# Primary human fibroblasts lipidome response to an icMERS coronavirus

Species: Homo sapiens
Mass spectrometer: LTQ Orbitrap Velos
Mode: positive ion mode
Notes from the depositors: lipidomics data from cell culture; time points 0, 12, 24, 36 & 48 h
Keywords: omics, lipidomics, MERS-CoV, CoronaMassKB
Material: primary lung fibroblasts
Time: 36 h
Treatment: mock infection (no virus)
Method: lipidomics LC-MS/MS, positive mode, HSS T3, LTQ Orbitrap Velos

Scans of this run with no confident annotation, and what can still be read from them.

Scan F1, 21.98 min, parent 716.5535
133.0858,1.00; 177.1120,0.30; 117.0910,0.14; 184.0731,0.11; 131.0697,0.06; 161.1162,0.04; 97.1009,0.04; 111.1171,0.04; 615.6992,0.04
[M+NH4]+ of C36H74O12; a weak lead is CCCCCCCCCCCCCCOCCOCCOCCOCCOCCOCCOCCOCCOCCOCCOCCO or something close to it. Class: Organooxygen compounds.
Ranked candidates for C36H74O12 [M+NH4]+: CCCCCCCCCCCCCCOCCOCCOCCOCCOCCOCCOCCOCCOCCOCCOCCO (0.51) | none of these (0.49)
Peak assignments: 97.1009 C7H13+ | 111.1171 C8H15+ | 117.0910 C6H13O2+ | 131.0697 C6H11O3+ | 133.0858 C6H13O3+ | 161.1162 C8H17O3+ | 177.1120 C8H17O4+ | 184.0731 C9H12O4+•

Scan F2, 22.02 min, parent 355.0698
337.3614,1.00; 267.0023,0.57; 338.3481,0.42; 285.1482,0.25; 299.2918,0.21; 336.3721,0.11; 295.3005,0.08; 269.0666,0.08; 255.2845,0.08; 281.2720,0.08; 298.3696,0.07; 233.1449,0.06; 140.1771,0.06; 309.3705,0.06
Reads as siloxane background ion. A better scan would help confirm this.

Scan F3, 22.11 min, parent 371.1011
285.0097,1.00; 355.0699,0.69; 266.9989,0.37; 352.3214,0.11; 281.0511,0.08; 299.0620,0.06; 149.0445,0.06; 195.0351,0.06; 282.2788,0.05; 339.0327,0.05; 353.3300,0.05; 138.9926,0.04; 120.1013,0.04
Reads as siloxane background ion.

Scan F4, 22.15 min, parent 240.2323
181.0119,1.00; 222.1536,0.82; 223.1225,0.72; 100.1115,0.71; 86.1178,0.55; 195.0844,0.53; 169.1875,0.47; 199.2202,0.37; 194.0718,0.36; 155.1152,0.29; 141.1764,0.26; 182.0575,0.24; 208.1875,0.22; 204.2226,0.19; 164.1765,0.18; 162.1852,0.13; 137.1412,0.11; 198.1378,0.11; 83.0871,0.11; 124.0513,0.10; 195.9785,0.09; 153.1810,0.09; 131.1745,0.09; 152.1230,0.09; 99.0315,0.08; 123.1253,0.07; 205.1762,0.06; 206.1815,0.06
Ion formula probably C15H30NO+. Much of the strong signal is not assigned to this ion.

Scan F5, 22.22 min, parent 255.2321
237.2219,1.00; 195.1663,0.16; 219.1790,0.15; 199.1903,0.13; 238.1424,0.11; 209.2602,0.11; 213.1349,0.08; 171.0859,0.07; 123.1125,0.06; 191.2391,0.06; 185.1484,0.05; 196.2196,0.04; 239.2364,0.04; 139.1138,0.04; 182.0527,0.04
Ion C16H31O2+, likely [M+H]+ of C16H30O2; structure open.
Peak assignments: 237.2219 C16H29O+ (loss of H2O)

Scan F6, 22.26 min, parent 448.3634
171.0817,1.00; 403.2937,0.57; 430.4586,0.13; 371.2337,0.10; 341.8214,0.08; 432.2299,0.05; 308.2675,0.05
Ion formula probably C24H50NO6+. A better scan would help confirm this.

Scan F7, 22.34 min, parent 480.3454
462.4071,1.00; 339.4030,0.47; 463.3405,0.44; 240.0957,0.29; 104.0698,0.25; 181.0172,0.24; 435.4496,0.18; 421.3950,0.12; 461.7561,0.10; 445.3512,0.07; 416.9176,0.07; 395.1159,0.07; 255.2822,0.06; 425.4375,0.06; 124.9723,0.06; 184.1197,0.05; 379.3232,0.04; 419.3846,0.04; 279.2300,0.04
Composition C24H51NO6P+; not identified further. A better scan would help confirm this.

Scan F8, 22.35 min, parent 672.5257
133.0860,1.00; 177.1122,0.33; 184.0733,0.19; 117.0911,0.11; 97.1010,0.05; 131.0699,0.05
[M+NH4]+ of C34H70O11; a weak lead is CCCCCCCCCCCCCCOCCOCCOCCOCCOCCOCCOCCOCCOCCOCCO or something close to it.
Ranked candidates for C34H70O11 [M+NH4]+: CCCCCCCCCCCCCCOCCOCCOCCOCCOCCOCCOCCOCCOCCOCCO (0.33) | none of these (0.67)
Peak assignments: 97.1010 C7H13+ | 117.0911 C6H13O2+ | 131.0699 C6H11O3+ | 133.0860 C6H13O3+ | 177.1122 C8H17O4+ | 184.0733 C9H12O4+•
